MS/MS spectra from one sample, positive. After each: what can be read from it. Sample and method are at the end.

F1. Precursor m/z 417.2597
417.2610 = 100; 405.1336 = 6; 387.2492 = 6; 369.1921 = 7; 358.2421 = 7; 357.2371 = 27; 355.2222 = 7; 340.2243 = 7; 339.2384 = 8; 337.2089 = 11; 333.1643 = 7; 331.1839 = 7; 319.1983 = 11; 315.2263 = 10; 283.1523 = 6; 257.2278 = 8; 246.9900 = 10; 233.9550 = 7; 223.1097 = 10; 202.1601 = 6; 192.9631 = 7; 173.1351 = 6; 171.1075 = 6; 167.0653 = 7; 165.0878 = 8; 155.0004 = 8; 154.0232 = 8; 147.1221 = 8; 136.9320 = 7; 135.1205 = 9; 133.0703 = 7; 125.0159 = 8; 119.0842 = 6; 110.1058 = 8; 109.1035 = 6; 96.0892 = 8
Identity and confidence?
Formula candidates: C20H37N2O7+ 0.09. Neutral losses: CH2O to 387.2492, C2H4O2 to 357.2371. Retention 459 s.

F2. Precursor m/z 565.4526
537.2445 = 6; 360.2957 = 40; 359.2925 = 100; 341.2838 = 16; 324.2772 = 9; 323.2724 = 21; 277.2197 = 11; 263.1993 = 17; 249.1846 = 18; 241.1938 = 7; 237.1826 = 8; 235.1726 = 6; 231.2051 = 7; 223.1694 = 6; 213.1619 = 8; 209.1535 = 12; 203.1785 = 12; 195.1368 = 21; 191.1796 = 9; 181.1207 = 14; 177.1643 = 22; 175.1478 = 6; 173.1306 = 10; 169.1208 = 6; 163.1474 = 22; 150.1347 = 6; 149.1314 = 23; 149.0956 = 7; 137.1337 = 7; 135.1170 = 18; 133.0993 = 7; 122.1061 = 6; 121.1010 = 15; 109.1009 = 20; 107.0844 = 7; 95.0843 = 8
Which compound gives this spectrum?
By mass alone: 135.1170 C10H15+, 121.1010 C9H13+, 109.1009 C8H13+. Retention 462 s.

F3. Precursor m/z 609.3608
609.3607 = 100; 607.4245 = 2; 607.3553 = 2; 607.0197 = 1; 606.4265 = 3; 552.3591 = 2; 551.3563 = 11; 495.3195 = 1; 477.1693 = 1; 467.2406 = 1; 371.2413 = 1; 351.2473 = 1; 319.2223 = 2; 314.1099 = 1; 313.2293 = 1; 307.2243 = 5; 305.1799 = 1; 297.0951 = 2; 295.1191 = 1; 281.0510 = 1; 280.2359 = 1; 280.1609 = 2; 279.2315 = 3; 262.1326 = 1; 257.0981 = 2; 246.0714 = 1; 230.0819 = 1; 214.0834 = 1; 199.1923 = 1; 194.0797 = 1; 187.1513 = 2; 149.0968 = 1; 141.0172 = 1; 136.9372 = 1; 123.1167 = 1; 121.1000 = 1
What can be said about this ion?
By mass alone: 149.0968 C10H13O+, 123.1167 C9H15+. Retention 478 s.

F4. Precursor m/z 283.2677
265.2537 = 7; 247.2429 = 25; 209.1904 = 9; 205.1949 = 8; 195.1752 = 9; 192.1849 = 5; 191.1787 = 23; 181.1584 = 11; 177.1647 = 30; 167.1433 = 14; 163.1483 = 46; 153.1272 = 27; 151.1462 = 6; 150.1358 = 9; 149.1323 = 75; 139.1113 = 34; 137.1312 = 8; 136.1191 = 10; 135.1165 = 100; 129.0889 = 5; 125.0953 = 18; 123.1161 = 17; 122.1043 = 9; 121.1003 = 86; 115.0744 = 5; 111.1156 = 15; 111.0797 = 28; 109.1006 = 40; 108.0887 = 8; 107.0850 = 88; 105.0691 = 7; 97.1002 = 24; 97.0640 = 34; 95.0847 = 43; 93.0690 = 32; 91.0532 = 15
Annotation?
No annotation. Retention 485 s.

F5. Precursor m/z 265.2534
265.2534 = 40 <C18H33O+ (precursor)>; 248.2460 = 14; 247.2430 = 45 <C18H31+ loss of H2O>; 209.1881 = 22 <C14H25O+ loss of C4H8>; 205.1927 = 22; 195.1733 = 22 <C13H23O+ loss of C5H10>; 192.1844 = 11; 191.1780 = 29 <C14H23+ loss of C4H10O>; 177.1654 = 45; 167.1404 = 14; 165.1610 = 20; 163.1486 = 26 <C12H19+>; 153.1263 = 23 <C10H17O+>; 151.1487 = 19 <C11H19+>; 150.1351 = 16; 149.1319 = 80 <C11H17+>; 139.1128 = 20 <C9H15O+>; 137.1320 = 22 <C10H17+>; 136.1205 = 23; 135.1168 = 100 <C10H15+>; 125.0930 = 24; 123.1156 = 16 <C9H15+>; 122.1041 = 12; 121.1001 = 70 <C9H13+>; 119.0852 = 15 <C9H11+>; 111.1173 = 24 <C8H15+>; 111.0788 = 31; 109.1008 = 45 <C8H13+>; 107.0845 = 74 <C8H11+>; 105.0705 = 12 <C8H9+>; 97.1008 = 29 <C7H13+>; 97.0647 = 32 <C6H9O+>; 96.0882 = 23; 95.0847 = 81 <C7H11+>; 93.0686 = 40 <C7H9+>; 91.0537 = 21 <C7H7+>
What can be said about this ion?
Best ion formula, uncertain: C18H33O+. Confidence 0.80. Retention 486 s.

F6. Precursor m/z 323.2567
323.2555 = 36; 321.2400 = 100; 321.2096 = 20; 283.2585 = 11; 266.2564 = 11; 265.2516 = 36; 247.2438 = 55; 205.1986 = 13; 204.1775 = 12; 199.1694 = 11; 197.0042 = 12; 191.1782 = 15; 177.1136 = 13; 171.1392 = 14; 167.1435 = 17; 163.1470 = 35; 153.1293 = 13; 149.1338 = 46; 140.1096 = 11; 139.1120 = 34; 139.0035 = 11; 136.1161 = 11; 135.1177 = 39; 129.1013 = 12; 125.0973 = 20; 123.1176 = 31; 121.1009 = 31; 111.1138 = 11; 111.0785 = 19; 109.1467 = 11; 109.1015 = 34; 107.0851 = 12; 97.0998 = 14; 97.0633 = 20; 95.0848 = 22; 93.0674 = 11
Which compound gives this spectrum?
By mass alone: 135.1177 C10H15+, 123.1176 C9H15+, 121.1009 C9H13+, 109.1015 C8H13+, 107.0851 C8H11+, 97.0998 C7H13+. Retention 496 s.

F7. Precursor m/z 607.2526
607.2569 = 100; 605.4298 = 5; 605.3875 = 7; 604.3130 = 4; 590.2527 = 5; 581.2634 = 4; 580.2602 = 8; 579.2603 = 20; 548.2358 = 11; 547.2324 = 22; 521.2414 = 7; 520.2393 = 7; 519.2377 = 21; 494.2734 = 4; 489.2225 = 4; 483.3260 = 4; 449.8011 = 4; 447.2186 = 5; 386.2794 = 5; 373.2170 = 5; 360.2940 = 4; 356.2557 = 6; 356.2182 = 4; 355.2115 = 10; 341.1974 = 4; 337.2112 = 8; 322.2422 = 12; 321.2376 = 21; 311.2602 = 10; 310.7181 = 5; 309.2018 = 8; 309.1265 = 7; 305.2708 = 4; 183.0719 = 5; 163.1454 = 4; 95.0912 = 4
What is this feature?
Neutral losses: CO to 579.2603, C2H4O2 to 547.2324. Retention 514 s.

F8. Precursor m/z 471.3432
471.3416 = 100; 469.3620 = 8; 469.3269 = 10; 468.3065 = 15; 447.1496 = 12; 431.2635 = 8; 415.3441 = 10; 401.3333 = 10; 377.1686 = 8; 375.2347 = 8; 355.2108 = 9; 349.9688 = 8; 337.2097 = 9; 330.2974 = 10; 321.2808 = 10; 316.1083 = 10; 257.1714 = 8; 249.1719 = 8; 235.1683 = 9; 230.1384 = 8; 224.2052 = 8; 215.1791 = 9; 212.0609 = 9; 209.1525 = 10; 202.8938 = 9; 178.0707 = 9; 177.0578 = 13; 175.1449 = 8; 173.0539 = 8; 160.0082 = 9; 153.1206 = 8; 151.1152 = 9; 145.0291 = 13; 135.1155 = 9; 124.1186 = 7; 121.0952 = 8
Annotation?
Best ion formula, uncertain: C30H47O4+. This scan alone may not settle the call. Retention 519 s.

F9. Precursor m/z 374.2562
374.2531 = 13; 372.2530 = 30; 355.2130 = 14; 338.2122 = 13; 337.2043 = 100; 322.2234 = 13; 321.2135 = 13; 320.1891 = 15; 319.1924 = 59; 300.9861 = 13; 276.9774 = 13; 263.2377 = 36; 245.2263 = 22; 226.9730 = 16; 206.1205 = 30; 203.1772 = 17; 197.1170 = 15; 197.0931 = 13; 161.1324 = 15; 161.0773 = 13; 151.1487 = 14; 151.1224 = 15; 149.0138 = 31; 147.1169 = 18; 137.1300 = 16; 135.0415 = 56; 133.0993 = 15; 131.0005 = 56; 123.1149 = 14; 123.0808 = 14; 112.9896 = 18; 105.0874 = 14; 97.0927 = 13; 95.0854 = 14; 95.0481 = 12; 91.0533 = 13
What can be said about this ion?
By mass alone: 161.1324 C12H17+, 151.1487 C11H19+, 147.1169 C11H15+, 95.0854 C7H11+. Retention 522 s.

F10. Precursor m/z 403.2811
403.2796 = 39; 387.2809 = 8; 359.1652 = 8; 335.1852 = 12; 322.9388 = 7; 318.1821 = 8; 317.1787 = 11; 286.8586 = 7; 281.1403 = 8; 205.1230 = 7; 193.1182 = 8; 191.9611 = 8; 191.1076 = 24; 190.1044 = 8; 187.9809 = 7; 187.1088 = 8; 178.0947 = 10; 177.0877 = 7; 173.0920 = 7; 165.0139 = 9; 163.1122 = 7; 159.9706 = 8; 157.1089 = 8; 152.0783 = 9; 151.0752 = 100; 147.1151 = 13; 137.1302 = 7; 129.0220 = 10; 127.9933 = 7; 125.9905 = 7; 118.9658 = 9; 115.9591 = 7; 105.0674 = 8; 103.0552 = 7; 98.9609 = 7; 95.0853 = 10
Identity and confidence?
Formula candidates: C20H39N2O6+ 0.09. By mass alone: 103.0552 C8H7+, 95.0853 C7H11+. Retention 535 s.

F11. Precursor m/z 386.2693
384.4020 = 9; 355.2401 = 9; 317.1787 = 8; 316.1880 = 10 <C19H26NO3+ loss of C5H10>; 313.1860 = 9; 313.1448 = 7; 305.2883 = 9; 264.2310 = 9 <C17H30NO+>; 259.1418 = 7; 255.0731 = 7; 236.2391 = 8; 234.0966 = 8; 211.1126 = 11 <C15H15O+>; 209.1220 = 7; 204.1869 = 9; 203.1120 = 9; 179.1783 = 10 <C13H23+>; 175.0727 = 13; 166.0903 = 7; 164.1518 = 7; 161.0594 = 32 <C10H9O2+>; 159.0489 = 9; 146.1085 = 19; 144.0589 = 8; 135.0446 = 100 <C8H7O2+>; 134.1066 = 9; 133.0624 = 8; 123.0794 = 8 <C8H11O+>; 121.1032 = 8; 109.0537 = 8; 105.1248 = 7; 105.0718 = 8; 105.0330 = 8 <C7H5O+>; 98.0626 = 13; 97.0639 = 10 <C6H9O+>; 95.0848 = 21 <C7H11+>
What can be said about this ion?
Best ion formula, uncertain: C24H36NO3+. Confidence 0.79. Retention 542 s.

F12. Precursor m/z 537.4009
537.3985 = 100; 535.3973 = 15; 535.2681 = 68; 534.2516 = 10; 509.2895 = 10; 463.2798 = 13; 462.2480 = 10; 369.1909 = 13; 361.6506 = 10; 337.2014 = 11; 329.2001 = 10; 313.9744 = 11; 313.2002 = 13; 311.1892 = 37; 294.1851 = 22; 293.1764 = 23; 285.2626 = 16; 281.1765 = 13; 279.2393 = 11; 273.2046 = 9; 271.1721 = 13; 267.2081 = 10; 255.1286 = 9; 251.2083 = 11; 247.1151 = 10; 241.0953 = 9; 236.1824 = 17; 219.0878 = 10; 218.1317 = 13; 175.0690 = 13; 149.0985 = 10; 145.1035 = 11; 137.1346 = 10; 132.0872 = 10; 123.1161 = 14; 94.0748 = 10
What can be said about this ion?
The ion is C32H54N2NaO3+. This ion alone may not settle the call. Retention 558 s.

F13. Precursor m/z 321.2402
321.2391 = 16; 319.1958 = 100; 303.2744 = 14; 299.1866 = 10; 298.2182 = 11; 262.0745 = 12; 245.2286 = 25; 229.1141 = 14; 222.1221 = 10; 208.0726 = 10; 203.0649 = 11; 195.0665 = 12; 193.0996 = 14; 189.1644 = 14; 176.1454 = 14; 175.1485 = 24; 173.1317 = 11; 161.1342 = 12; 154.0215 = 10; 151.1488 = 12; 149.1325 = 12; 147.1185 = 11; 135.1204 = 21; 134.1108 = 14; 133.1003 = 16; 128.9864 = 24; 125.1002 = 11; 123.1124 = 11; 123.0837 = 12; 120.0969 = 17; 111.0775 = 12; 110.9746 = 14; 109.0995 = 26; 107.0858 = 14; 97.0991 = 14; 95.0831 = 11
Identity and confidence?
Best ion formula, uncertain: C20H33O3+. This spectrum alone may not be enough to confirm it. Much of the strong signal is not assigned to this ion. Retention 569 s.

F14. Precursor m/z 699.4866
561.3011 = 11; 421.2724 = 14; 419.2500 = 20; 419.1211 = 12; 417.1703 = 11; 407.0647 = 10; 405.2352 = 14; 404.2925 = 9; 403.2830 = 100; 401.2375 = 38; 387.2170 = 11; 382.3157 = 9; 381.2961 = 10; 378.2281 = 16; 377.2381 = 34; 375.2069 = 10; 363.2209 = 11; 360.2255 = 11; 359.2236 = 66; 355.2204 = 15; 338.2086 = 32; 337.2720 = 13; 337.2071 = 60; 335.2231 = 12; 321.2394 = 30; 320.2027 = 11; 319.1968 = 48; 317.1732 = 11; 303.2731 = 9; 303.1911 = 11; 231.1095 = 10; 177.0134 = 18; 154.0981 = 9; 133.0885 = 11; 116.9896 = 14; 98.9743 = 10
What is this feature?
Formula candidates: C34H73N2O8P2+ 0.10. Retention 581 s.

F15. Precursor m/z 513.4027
513.3970 = 4; 511.3450 = 3; 507.6097 = 3; 495.3950 = 5 <C32H51N2O2+ loss of H2O>; 383.2307 = 3; 378.3568 = 3; 291.3051 = 3; 267.1339 = 3; 249.1691 = 3; 235.0985 = 3; 232.0811 = 3; 224.1162 = 4; 217.0842 = 3; 197.0783 = 7; 194.1070 = 4; 191.9695 = 3; 182.0528 = 3; 181.0737 = 3; 178.1055 = 4; 177.1047 = 10; 173.1027 = 4; 164.9272 = 4; 161.0769 = 16; 160.0752 = 100 <C10H10NO+>; 149.1353 = 4; 137.0581 = 3; 133.0821 = 3; 133.0660 = 3; 132.0790 = 3; 131.0876 = 4; 122.1071 = 4; 121.0954 = 3; 117.0603 = 4; 115.0535 = 7 <C9H7+>; 109.0996 = 4; 105.0693 = 3
Best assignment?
C32H53N2O3+; most likely C32H52N2O3 as [M+H]+. No structure assigned. Confidence 0.80. Retention 591 s.

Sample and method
Species: Homo sapiens
Mass spectrometer: maXis
Method: organic extract, maXis
Material: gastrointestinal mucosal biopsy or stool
Title: Human dataset
